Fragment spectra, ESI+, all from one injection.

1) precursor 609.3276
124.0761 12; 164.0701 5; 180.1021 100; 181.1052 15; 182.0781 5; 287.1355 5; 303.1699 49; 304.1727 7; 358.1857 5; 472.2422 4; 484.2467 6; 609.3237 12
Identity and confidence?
Ion C33H45N4O7+, likely [M+H]+ of C33H44N4O7; structure open. Class: Tetrapyrroles and derivatives. Eluted at 4.6 min.
Ranked candidates for C33H44N4O7 [M+H]+: CCC1=C(C)C(Cc2[nH]c(Cc3[nH]c(CC4NC(=O)C(C)=C4CCO)c(C)c3CCC(=O)O)c(CCC(=O)O)c2C)NC1=O (0.30) | CC=C1C(=O)NC(Cc2[nH]c(Cc3[nH]c(=CC4NC(=O)C(C)C4CC)c(=CO)c3CCC(=O)O)c(CCC(=O)O)c2C)C1C (0.04) | CCC1C(=O)NC(Cc2[nH]c(Cc3[nH]c(C=C4NC(=O)C(C)C4CC)c(C)c3CCC(=O)O)c(CCC(=O)O)c2C)C1=CO (0.04) | something else (0.62)
Annotated peaks: 124.0761 C7H10NO+ | 164.0701 C9H10NO2+ | 180.1021 C10H14NO2+ | 287.1355 C11H19N4O5+ | 303.1699 C17H23N2O3+ | 358.1857 C17H28NO7+ | 472.2422 C25H34N3O6+ | 484.2467 C31H34NO4+ | 609.3237 C33H45N4O7+ precursor

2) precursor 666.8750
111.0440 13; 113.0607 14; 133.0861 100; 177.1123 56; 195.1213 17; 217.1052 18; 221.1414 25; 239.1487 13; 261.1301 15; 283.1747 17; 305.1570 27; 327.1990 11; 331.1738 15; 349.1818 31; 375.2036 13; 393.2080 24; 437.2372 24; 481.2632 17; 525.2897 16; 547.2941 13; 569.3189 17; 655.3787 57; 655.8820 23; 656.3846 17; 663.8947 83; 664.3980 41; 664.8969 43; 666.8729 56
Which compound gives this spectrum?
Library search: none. Formula: undetermined. By mass alone: 133.0861 C6H13O3+, 111.0440 C6H7O2+. Eluted at 4.0 min.

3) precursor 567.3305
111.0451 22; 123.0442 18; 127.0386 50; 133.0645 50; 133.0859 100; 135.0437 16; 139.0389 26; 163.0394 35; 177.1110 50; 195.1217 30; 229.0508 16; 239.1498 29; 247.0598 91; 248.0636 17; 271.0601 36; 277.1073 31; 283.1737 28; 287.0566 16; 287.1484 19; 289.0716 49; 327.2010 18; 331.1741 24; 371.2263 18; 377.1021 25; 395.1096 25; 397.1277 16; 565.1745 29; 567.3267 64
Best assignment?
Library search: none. Formula: undetermined. By mass alone: 139.0389 C7H7O3+, 133.0859 C6H13O3+, 123.0442 C7H7O2+. Eluted at 4.0 min.

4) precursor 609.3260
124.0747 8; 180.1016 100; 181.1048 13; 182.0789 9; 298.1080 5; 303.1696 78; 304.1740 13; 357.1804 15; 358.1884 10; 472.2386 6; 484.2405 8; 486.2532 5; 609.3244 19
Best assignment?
Ion C33H45N4O7+, likely [M+H]+ of C33H44N4O7; structure open. Eluted at 4.6 min.
Ranked candidates for C33H44N4O7 [M+H]+: CCC1=C(C)C(Cc2[nH]c(Cc3[nH]c(CC4NC(=O)C(C)=C4CCO)c(C)c3CCC(=O)O)c(CCC(=O)O)c2C)NC1=O (0.30) | CC=C1C(=O)NC(Cc2[nH]c(Cc3[nH]c(=CC4NC(=O)C(C)C4CC)c(=CO)c3CCC(=O)O)c(CCC(=O)O)c2C)C1C (0.04) | CCC1C(=O)NC(Cc2[nH]c(Cc3[nH]c(C=C4NC(=O)C(C)C4CC)c(C)c3CCC(=O)O)c(CCC(=O)O)c2C)C1=CO (0.04) | something else (0.62)
Annotated peaks: 124.0747 C7H10NO+ | 180.1016 C10H14NO2+ | 298.1080 C17H16NO4+ | 303.1696 C17H23N2O3+ | 357.1804 C20H25N2O4+ | 609.3244 C33H45N4O7+ precursor

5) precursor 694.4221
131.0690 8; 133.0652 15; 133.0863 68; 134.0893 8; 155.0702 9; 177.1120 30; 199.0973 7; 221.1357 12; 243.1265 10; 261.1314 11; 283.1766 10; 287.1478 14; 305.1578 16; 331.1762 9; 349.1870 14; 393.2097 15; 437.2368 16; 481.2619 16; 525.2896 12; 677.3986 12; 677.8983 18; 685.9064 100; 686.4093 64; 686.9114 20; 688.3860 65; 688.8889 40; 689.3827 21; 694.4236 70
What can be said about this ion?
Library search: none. Formula: undetermined. By mass alone: 155.0702 C8H11O3+, 133.0863 C6H13O3+. Eluted at 4.1 min.

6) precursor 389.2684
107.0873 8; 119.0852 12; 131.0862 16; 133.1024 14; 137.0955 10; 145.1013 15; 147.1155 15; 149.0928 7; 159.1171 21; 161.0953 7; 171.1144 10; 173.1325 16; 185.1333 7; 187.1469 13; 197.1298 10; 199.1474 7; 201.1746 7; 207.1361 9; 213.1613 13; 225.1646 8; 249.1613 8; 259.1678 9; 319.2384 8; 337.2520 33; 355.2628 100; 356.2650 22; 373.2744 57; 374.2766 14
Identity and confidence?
Tentative composition C24H37O4+. Eluted at 4.4 min.

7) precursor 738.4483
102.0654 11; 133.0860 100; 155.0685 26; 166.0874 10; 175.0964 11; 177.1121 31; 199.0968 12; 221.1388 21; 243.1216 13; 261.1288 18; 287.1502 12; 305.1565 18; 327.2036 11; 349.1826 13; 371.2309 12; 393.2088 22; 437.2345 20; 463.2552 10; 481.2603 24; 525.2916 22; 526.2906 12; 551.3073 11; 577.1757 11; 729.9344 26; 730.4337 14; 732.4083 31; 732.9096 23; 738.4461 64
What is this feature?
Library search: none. Formula: undetermined. By mass alone: 133.0860 C6H13O3+, 102.0654 C3H8N3O+. Eluted at 4.1 min.

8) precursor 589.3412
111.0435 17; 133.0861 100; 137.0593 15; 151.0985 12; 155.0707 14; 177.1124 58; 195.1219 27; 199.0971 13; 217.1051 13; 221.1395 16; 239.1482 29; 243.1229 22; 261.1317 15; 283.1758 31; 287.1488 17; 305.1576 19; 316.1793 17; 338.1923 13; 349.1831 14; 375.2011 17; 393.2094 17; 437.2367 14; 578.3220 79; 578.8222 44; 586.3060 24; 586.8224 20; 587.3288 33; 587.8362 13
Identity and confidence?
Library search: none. Formula: undetermined. By mass alone: 155.0707 C8H11O3+, 133.0861 C6H13O3+. Eluted at 4.0 min.

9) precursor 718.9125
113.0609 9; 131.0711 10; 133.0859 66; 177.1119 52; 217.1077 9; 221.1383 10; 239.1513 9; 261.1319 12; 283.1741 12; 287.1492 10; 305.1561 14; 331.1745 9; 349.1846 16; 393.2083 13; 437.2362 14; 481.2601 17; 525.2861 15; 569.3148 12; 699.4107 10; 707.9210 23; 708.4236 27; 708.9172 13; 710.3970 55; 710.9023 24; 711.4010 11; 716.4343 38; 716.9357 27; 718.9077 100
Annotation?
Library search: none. Formula: undetermined. By mass alone: 133.0859 C6H13O3+. Eluted at 4.1 min.

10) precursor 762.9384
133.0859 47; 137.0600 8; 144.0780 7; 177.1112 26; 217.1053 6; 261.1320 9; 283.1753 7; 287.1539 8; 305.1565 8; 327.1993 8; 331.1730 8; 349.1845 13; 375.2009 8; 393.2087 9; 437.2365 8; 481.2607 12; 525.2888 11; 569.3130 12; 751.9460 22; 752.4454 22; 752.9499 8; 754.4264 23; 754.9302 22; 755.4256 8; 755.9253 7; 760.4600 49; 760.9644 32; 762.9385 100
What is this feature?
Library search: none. Formula: undetermined. By mass alone: 133.0859 C6H13O3+. Eluted at 4.1 min.

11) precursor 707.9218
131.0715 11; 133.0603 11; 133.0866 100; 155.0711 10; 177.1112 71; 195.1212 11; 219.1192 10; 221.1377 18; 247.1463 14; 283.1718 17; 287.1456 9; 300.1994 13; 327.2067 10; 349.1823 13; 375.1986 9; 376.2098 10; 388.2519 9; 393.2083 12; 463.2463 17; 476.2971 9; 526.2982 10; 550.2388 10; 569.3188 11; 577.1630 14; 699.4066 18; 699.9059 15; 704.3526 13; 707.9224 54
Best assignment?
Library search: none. Formula: undetermined. By mass alone: 133.0866 C6H13O3+. Eluted at 4.1 min.

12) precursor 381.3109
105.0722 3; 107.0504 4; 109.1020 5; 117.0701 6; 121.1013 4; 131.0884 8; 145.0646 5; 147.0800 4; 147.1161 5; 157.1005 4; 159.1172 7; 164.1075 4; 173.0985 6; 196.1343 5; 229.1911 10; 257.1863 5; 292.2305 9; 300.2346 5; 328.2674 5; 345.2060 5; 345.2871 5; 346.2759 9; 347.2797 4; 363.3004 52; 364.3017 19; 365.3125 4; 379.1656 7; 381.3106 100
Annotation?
Tentative composition C22H41N2O3+. Eluted at 4.5 min.
Annotated peaks: 109.1020 C8H13+ | 117.0701 C9H9+ | 121.1013 C9H13+ | 145.0646 C10H9O+ | 147.0800 C10H11O+ | 147.1161 C11H15+ | 157.1005 C12H13+ | 159.1172 C12H15+ | 164.1075 C10H14NO+ | 229.1911 C12H25N2O2+ | 257.1863 C13H25N2O3+ | 363.3004 C22H39N2O2+ loss of H2O | 381.3106 C22H41N2O3+ precursor

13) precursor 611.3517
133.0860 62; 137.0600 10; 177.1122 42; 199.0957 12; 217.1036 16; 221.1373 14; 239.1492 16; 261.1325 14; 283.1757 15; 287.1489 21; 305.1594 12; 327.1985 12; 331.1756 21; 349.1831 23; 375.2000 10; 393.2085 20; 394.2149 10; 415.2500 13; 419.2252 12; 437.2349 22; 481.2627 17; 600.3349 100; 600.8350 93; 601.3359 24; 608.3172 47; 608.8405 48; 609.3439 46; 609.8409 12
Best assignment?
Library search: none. Formula: undetermined. By mass alone: 133.0860 C6H13O3+. Eluted at 4.0 min.

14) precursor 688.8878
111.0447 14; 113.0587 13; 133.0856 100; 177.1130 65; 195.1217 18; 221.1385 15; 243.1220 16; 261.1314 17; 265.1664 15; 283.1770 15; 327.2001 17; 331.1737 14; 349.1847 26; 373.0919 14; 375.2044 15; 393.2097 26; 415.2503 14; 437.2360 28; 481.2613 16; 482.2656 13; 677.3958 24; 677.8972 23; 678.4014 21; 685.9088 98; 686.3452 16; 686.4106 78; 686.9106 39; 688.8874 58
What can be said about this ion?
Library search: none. Formula: undetermined. By mass alone: 111.0447 C6H7O2+. Eluted at 4.1 min.

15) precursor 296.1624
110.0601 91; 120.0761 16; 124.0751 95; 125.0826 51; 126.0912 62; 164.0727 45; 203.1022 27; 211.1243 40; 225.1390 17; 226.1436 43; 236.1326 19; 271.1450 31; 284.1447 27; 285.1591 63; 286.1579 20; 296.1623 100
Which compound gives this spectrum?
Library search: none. Formula: undetermined. By mass alone: 126.0912 C7H12NO+, 110.0601 C6H8NO+. Eluted at 4.4 min.

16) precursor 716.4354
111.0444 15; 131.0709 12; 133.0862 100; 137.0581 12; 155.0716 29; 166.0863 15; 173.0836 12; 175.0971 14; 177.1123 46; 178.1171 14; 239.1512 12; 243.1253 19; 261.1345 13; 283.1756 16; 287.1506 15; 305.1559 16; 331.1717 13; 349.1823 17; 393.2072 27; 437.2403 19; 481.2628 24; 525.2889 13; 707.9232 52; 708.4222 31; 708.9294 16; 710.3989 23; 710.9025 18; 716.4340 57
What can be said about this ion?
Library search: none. Formula: undetermined. By mass alone: 133.0862 C6H13O3+, 131.0709 C6H11O3+, 111.0444 C6H7O2+. Eluted at 4.1 min.

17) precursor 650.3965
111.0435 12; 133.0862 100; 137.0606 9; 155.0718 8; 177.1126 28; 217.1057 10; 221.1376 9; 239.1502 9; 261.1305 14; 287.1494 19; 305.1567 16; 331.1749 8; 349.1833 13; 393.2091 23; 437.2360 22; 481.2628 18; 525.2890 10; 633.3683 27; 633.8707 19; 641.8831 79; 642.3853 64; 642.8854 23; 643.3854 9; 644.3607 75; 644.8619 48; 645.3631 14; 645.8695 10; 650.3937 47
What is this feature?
Tentative composition C28H60NO15+. Another ion of the same compound would help confirm this. Much of the strong signal is not assigned to this ion. Eluted at 4.0 min.

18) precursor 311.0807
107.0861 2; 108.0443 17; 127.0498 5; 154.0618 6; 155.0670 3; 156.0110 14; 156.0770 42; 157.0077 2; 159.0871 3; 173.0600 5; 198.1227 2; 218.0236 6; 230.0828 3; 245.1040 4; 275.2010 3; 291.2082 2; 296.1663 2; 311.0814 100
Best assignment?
[M+H]+ of C12H14N4O4S, probably Sulfadimethoxine, COc1cc(NS(=O)(=O)c2ccc(N)cc2)nc(OC)n1. Class: Benzene and substituted derivatives. Eluted at 4.2 min.
Ranked candidates for C12H14N4O4S [M+H]+: Sulfadimethoxine, COc1cc(NS(=O)(=O)c2ccc(N)cc2)nc(OC)n1 (0.76) | sulphamoprine, COc1cc(OC)nc(NS(=O)(=O)c2ccc(N)cc2)n1 (0.09) | Sulfadoxine, COc1ncnc(NS(=O)(=O)c2ccc(N)cc2)c1OC (0.05) | something else (0.10)
Annotated peaks: 107.0861 C8H11+ | 108.0443 C6H6NO+ | 127.0498 C5H7N2O2+ | 154.0618 C6H8N3O2+ | 156.0110 C6H6NO2S+ | 156.0770 C6H10N3O2+ | 159.0871 C5H11N4O2+ | 218.0236 C6H8N3O4S+ loss of C6H7N | 245.1040 C12H13N4O2+ loss of H2O2S | 311.0814 C12H15N4O4S+ precursor

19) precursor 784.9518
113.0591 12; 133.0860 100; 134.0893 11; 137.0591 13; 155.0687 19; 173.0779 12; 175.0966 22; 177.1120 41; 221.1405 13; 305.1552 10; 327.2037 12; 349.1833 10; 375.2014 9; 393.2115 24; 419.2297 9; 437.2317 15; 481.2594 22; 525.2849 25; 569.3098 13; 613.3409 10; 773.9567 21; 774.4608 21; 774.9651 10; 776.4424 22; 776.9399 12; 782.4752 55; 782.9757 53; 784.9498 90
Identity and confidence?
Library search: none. Formula: undetermined. By mass alone: 133.0860 C6H13O3+. Eluted at 4.2 min.

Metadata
Organism or sample type: Homo sapiens
Acquired on: maXis
Study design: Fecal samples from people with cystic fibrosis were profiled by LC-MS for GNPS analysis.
Material: feces
Clinical group: cystic fibrosis
Project: CF Fecal study
MassIVE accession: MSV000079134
